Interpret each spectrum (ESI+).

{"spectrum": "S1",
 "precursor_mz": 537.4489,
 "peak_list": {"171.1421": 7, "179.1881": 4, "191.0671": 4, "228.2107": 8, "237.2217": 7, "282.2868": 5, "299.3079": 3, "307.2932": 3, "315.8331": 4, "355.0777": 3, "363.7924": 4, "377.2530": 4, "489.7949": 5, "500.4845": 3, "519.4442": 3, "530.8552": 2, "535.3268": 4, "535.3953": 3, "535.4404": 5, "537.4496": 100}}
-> Ion formula probably C33H61O5+. tR 580 s.

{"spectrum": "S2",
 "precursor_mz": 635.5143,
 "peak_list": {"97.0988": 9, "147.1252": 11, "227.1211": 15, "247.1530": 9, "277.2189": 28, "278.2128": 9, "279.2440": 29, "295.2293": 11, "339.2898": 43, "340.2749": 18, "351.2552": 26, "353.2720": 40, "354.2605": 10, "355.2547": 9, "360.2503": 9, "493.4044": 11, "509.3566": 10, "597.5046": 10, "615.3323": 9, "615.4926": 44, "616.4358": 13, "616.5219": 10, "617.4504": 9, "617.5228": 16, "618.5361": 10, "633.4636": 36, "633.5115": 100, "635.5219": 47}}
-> Ion formula probably C39H71O6+. This scan alone may not settle the call. tR 565 s.

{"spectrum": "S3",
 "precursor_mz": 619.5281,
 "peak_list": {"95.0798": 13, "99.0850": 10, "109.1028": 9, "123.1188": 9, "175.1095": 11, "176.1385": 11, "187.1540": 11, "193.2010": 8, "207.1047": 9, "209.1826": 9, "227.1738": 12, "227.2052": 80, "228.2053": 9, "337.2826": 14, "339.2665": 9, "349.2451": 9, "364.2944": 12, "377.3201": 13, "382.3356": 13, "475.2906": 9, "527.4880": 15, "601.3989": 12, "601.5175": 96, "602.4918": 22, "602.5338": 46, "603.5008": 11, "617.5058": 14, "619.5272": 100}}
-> Neutral losses: H2O to 601.5175. Low-mass fragments fit 109.1028 C8H13+. tR 568 s.

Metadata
Source given for the study: environmental samples
Instrument: maXis
Material: soil swab near human cadaver
Method: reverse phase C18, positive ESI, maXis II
Setting: temperate forest facility
Treatment: cadaver decomposition
Title: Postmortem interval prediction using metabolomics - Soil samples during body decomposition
